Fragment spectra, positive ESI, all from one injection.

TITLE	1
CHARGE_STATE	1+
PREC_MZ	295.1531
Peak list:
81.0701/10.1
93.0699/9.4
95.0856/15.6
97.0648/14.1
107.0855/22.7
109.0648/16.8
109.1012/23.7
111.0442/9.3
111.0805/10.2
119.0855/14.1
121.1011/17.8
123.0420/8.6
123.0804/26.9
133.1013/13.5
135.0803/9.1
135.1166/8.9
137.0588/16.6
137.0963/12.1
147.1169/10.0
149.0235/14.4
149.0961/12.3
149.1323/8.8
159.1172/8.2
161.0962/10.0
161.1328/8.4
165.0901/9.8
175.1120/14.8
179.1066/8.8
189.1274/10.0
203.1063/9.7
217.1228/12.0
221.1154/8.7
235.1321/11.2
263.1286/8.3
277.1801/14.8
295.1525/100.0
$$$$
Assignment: Tentative composition C16H23O5+. This scan alone may not settle the call. Elutes at 5.4 min.

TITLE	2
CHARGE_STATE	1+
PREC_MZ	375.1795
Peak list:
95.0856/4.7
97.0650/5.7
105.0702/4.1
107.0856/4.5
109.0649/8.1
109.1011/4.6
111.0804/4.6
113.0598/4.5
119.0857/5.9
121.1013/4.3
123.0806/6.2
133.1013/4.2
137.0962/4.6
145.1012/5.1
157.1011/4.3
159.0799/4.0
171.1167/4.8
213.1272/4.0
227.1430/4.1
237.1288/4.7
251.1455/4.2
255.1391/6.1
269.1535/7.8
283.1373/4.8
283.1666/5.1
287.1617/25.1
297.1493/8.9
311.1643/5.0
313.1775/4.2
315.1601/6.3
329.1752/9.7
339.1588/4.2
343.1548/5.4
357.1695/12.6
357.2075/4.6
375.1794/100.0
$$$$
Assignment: Composition C21H27O6+; not identified further. Elutes at 5.2 min.

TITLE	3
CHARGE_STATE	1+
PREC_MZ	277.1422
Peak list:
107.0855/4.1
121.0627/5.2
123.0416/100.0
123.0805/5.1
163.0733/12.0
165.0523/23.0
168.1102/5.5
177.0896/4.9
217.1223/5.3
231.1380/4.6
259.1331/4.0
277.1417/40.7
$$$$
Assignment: Likely formula C14H22O4 ([M+Na]+, ion C14H22NaO4+). Elutes at 5.3 min.

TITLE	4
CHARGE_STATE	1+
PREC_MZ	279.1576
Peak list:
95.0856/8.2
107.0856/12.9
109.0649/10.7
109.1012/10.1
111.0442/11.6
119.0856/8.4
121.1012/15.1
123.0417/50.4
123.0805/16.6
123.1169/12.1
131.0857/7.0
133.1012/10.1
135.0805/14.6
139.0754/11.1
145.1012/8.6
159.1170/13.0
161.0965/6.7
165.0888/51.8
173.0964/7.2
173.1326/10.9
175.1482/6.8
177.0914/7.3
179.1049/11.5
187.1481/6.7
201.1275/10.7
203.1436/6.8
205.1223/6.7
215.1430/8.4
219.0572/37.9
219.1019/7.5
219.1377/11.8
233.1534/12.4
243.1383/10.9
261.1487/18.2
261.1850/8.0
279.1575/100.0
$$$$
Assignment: Tentative composition C14H24NaO4+. This ion alone may not settle the call. Elutes at 5.2 min.

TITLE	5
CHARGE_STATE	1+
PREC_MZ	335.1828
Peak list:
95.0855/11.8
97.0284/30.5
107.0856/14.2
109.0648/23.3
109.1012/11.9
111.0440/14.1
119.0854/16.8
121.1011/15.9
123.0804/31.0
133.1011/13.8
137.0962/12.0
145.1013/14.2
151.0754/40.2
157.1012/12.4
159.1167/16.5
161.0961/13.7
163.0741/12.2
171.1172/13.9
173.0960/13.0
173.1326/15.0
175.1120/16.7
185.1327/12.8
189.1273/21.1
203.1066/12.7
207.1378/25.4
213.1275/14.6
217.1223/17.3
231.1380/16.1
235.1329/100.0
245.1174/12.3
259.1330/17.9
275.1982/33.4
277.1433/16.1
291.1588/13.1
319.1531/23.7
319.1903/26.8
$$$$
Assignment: Formula candidates: C17H28NaO5+ 0.12. By mass alone: 173.1326 C13H17+, 159.1167 C12H15+, 119.0854 C9H11+, 109.0648 C7H9O+, 97.0284 C5H5O2+. Elutes at 5.1 min.

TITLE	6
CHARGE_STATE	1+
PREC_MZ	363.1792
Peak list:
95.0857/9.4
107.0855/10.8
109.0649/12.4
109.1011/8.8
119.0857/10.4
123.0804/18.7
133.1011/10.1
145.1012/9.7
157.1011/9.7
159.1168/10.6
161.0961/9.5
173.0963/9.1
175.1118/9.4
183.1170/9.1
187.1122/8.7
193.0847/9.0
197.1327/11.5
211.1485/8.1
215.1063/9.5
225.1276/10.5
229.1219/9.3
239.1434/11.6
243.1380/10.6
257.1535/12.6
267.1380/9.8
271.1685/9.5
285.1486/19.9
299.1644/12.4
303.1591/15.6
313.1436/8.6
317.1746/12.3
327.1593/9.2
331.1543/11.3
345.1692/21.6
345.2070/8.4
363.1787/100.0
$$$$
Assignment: Fragment formulas: 345.1692 C20H25O5+, 285.1486 C18H21O3+. Likely formula C20H26O6 ([M+H]+, ion C20H27O6+). Elutes at 5.3 min.

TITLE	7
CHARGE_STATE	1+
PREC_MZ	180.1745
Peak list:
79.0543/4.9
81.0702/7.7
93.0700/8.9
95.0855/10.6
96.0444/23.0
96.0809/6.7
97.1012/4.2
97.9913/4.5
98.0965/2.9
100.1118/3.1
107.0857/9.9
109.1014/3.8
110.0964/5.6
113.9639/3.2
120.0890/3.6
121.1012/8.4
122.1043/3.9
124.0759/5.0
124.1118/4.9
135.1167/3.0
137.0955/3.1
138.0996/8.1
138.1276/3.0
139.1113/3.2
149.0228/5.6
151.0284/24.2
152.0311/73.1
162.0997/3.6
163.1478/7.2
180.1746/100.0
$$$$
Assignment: Fragments: 163.1478 C12H19+, 107.0857 C8H11+, 96.0809 C6H10N+, 95.0855 C7H11+, 93.0700 C7H9+, 81.0702 C6H9+. Tentative composition C12H22N+. May be an in-source fragment. Elutes at 5.5 min.

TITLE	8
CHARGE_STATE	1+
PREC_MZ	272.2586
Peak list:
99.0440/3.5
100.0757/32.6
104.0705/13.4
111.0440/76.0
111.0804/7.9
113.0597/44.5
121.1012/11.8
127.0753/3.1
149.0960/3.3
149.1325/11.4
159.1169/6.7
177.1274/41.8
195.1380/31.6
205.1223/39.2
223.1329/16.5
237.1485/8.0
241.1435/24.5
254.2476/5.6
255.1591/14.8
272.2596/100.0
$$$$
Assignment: Assigned ions: 254.2476 C16H32NO+, 149.1325 C11H17+, 113.0597 C6H9O2+, 111.0804 C7H11O+, 104.0705 C4H10NO2+, 100.0757 C5H10NO+. Composition C16H34NO2+; not identified further. Elutes at 5.4 min.

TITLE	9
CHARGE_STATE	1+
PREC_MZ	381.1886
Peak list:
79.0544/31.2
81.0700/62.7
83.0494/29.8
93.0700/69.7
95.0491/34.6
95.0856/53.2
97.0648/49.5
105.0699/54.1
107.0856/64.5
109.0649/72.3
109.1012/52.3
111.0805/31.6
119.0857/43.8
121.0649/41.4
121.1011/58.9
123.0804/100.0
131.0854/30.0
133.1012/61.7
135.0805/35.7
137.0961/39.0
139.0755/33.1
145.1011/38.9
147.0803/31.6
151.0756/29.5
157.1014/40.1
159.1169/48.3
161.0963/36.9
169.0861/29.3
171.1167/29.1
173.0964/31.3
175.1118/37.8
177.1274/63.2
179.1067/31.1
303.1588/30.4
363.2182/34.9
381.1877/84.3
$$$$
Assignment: Assigned ions: 109.0649 C7H9O+, 107.0856 C8H11+, 93.0700 C7H9+. Likely formula C20H28O7 ([M+H]+, ion C20H29O7+). Elutes at 5.3 min.

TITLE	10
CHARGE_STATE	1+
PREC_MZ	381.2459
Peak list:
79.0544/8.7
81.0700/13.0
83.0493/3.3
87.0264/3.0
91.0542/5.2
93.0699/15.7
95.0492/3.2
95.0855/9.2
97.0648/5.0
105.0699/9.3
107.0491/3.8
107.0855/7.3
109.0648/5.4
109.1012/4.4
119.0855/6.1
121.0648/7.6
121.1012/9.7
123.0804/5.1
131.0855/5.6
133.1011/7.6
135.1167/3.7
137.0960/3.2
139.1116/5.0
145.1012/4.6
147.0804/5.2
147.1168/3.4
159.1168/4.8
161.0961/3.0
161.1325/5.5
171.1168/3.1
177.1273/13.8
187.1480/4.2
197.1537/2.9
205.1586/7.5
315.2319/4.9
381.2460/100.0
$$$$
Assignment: Formula candidates: C22H37O3S+ 0.51. By mass alone: 105.0699 C8H9+, 95.0855 C7H11+, 93.0699 C7H9+, 81.0700 C6H9+, 79.0544 C6H7+. Elutes at 5.1 min.

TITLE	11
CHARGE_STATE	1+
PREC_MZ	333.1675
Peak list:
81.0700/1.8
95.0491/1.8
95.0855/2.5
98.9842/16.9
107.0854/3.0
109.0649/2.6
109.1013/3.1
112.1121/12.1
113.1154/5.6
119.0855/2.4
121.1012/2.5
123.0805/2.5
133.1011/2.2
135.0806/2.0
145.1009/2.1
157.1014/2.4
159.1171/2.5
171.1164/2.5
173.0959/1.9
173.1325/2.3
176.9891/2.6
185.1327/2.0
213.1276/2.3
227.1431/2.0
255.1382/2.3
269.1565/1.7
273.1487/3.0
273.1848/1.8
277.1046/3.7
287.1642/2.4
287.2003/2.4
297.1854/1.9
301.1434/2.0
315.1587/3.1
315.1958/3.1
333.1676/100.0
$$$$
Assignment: Tentative composition C17H26NaO5+. Elutes at 5.5 min.

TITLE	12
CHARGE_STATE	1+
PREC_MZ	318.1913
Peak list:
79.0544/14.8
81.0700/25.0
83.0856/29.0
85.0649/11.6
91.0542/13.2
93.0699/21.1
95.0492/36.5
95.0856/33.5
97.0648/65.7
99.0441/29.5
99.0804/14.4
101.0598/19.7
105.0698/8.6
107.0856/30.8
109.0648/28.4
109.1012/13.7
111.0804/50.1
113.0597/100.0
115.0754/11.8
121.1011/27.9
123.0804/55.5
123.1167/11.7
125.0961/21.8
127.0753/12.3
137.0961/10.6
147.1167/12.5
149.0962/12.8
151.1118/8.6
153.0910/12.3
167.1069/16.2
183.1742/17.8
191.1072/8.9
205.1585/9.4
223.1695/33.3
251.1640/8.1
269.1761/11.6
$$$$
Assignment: Assigned ions: 113.0597 C6H9O2+, 111.0804 C7H11O+, 97.0648 C6H9O+, 95.0492 C6H7O+. Likely formula C15H24O6 ([M+NH4]+, ion C15H28NO6+). Elutes at 5.4 min.

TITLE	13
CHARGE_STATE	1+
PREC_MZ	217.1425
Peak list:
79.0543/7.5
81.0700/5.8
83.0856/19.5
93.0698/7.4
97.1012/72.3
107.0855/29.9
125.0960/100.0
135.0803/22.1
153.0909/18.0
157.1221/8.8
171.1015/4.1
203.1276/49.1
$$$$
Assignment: [M+H]+ of C11H20O4, probably Dimethyl azelate, COC(=O)CCCCCCCC(=O)OC. Likely class: Fatty Acyls. Elutes at 5.6 min.
Possible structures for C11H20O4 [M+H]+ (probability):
  Dimethyl azelate, COC(=O)CCCCCCCC(=O)OC 71%
  10-Methoxy-10-oxodecanoic acid, COC(=O)CCCCCCCCC(=O)O 4%
  none of these 25%

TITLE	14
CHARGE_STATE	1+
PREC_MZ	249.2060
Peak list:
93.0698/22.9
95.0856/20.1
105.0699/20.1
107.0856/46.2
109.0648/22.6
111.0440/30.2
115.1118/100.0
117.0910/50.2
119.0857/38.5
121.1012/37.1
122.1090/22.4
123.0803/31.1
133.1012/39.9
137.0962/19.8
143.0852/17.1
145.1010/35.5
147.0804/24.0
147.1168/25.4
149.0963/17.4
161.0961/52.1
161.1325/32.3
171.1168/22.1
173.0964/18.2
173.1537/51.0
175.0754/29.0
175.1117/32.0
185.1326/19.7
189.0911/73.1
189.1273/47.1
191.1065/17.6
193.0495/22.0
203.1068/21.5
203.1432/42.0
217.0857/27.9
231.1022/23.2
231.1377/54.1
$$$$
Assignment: Tentative composition C13H29O4+. This scan alone may not settle the call. Elutes at 5.2 min.

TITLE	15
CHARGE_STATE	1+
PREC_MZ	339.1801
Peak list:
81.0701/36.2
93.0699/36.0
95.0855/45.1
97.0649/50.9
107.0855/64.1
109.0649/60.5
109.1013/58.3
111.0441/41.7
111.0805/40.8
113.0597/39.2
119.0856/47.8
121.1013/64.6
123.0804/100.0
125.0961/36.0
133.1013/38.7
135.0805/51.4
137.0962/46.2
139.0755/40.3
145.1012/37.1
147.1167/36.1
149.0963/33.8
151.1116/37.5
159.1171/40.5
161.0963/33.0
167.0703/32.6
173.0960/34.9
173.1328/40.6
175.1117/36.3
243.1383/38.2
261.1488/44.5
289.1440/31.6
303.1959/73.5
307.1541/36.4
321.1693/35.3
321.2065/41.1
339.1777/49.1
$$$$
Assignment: Assigned ions: 135.0805 C9H11O+, 109.1013 C8H13+, 109.0649 C7H9O+, 107.0855 C8H11+. Tentative composition C18H27O6+. Elutes at 5.3 min.

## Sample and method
Source given for the study: environmental samples
MS platform: Q Exactive
Method: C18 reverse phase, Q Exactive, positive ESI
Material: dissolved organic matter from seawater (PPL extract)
Extract: solid phase extraction (PPL), methanol
Dataset: Lab ETNP 2017 and 2018
